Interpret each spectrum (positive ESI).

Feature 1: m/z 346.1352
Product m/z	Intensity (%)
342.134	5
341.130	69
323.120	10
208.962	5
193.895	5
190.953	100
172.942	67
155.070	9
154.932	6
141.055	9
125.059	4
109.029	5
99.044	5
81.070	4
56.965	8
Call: Low-mass fragments fit 155.070 C8H11O3+, 141.055 C7H9O3+, 109.029 C6H5O2+. No formula scored well. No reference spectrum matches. Eluted at 346 s.

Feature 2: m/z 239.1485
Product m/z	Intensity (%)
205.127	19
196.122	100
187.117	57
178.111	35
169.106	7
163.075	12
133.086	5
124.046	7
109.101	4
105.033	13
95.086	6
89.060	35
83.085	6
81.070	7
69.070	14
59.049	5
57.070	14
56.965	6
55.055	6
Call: Tentative composition C10H23O6+. Much of the strong signal is not assigned to this ion. Eluted at 354 s.

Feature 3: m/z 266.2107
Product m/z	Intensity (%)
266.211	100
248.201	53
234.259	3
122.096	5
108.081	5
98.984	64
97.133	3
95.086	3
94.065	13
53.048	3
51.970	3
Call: Mass differences fit H2O to 248.201. Main product ions: 248.201 C16H26NO+, 122.096 C8H12N+, 108.081 C7H10N+, 94.065 C6H8N+. Tentative composition C16H28NO2+. Confidence 0.67. Eluted at 365 s.
Structure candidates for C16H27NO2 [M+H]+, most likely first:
  12-(2H-pyrrol-5-yl)dodecanoic acid, O=C(O)CCCCCCCCCCCC1=NCC=C1 (47%)
  none of these (53%)

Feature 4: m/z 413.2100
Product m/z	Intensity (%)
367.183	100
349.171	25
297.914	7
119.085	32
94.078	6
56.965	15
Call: Low-mass fragments fit 119.085 C9H11+. Ranked ion formulas (unconfirmed): C20H33N2O5S+ (78% of fragment height). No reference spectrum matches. Eluted at 384 s.

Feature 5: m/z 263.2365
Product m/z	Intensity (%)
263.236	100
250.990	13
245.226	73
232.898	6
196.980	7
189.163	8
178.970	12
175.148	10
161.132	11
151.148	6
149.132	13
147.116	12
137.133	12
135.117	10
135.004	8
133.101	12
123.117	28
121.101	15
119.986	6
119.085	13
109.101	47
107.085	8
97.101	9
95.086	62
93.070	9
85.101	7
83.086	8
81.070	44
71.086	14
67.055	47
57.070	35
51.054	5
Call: Mass differences fit H2O to 245.226. Fragments: 245.226 C18H29+, 109.101 C8H13+, 95.086 C7H11+, 67.055 C5H7+. Ion formula C18H31O+; adduct and structure open. Confidence 1.00. Eluted at 387 s.

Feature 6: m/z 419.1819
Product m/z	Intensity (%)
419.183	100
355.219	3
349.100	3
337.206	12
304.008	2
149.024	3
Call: Tentative composition C24H28NaO5+. This ion alone may not settle the call. Eluted at 388 s.

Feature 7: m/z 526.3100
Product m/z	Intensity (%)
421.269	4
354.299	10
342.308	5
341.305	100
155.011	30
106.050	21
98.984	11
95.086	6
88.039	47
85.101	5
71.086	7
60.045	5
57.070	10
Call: Assigned ions: 341.305 C21H41O3+, 155.011 C3H8O5P+, 88.039 C3H6NO2+. A weak lead: LPS 18:0, C24H48NO9P, [M+H]+. Confidence 0.68. Eluted at 406 s.

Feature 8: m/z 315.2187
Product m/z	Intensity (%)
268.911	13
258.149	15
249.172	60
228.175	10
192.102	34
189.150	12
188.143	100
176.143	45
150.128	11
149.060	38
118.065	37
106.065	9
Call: Low-mass fragments fit 150.128 C10H16N+, 118.065 C8H8N+, 106.065 C7H8N+. No formula scored well. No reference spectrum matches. Eluted at 409 s.

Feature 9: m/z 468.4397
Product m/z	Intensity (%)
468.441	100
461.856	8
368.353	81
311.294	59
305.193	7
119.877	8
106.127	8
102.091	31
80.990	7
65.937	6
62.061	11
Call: Peaks explained: 368.353 C23H46NO2+, 311.294 C20H39O2+, 102.091 C5H12NO+, 62.061 C2H8NO+. Tentatively CCCCCCCCCCCCCCCCCC(=O)OCCN1C(C)(C)CC(O)CC1(C)C or a related isomer (C29H57NO3, [M+H]+). Confidence 0.52. Eluted at 438 s.
Structure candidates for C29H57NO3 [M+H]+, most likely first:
  CCCCCCCCCCCCCCCCCC(=O)OCCN1C(C)(C)CC(O)CC1(C)C (40%)
  none of these (60%)

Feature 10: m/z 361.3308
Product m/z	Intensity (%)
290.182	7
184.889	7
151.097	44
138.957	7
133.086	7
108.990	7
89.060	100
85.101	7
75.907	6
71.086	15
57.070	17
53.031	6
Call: Assigned ions: 151.097 C6H15O4+, 85.101 C6H13+, 71.086 C5H11+, 57.070 C4H9+. Tentatively 2-[2-(2-pentadecoxyethoxy)ethoxy]ethanol, CCCCCCCCCCCCCCCOCCOCCOCCO or a related isomer (C21H44O4, [M+H]+). Likely class: Organooxygen compounds. Confidence 0.64. Eluted at 488 s.
Structure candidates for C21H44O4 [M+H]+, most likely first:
  2-[2-(2-pentadecoxyethoxy)ethoxy]ethanol, CCCCCCCCCCCCCCCOCCOCCOCCO (64%)
  none of these (36%)

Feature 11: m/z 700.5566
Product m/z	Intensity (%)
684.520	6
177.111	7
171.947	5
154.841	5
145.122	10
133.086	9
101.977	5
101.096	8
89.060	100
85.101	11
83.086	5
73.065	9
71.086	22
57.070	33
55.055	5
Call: Fragment formulas: 89.060 C4H9O2+, 57.070 C4H9+. Tentatively CCCCCCCCCCCCCCCCOCCOCCOCCOCCOCCOCCOCCOCCOCCOCCO or a related isomer (C36H74O11, [M+NH4]+). Confidence 0.56. Eluted at 491 s.
Structure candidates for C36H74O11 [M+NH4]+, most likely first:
  CCCCCCCCCCCCCCCCOCCOCCOCCOCCOCCOCCOCCOCCOCCOCCO (56%)
  none of these (44%)

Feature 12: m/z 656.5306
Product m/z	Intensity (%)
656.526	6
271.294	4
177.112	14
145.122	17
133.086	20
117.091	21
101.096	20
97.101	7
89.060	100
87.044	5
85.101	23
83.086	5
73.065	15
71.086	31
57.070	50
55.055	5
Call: Peaks explained: 145.122 C8H17O2+, 117.091 C6H13O2+, 101.096 C6H13O+, 85.101 C6H13+, 71.086 C5H11+, 57.070 C4H9+. Tentatively CCCCCCCCCCCCCCCCOCCOCCOCCOCCOCCOCCOCCOCCOCCO or a related isomer (C34H70O10, [M+NH4]+). Confidence 0.70. Eluted at 493 s.
Structure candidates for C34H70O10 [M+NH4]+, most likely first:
  CCCCCCCCCCCCCCCCOCCOCCOCCOCCOCCOCCOCCOCCOCCO (70%)
  none of these (30%)

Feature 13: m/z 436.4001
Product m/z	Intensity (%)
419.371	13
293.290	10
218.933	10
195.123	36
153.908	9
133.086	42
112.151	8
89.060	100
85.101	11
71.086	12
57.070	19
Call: Peaks explained: 195.123 C8H19O5+, 71.086 C5H11+, 57.070 C4H9+. Tentatively 2-[2-[2-(2-hexadecoxyethoxy)ethoxy]ethoxy]ethanol, CCCCCCCCCCCCCCCCOCCOCCOCCOCCO or a related isomer (C24H50O5, [M+NH4]+). Confidence 0.70. Eluted at 508 s.
Structure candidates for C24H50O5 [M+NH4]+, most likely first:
  2-[2-[2-(2-hexadecoxyethoxy)ethoxy]ethoxy]ethanol, CCCCCCCCCCCCCCCCOCCOCCOCCOCCO (70%)
  none of these (30%)

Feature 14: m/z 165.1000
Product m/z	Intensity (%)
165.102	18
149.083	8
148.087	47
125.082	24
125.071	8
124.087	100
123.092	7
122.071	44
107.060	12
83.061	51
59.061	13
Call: Low-mass fragments fit 125.082 C5H9N4+, 124.087 C6H10N3+, 123.092 C7H11N2+, 122.071 C6H8N3+, 107.060 C6H7N2+, 83.061 C4H7N2+, 59.061 C2H7N2+. No formula scored well. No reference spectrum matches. Eluted at 575 s.

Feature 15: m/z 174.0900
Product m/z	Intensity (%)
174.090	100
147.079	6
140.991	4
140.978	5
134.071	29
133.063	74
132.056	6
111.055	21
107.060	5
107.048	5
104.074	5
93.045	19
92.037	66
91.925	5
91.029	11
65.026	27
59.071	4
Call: Low-mass fragments fit 134.071 C7H8N3+, 107.060 C6H7N2+. No formula scored well. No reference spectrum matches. Eluted at 582 s.

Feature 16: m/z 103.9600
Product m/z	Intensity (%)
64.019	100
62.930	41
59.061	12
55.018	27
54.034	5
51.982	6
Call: No formula scored well. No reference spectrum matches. Eluted at 591 s.

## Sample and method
Organism or sample type: Homo sapiens
Instrument: Q Exactive
Study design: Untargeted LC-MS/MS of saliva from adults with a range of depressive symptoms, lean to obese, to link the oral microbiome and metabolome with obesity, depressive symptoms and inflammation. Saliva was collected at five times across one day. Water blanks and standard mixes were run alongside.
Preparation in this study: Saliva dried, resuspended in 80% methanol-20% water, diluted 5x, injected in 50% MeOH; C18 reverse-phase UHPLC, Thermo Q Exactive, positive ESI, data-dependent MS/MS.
Material: saliva
Extract: 80% methanol
Time: 12:00 h
Study: SEED - Saliva Dataset
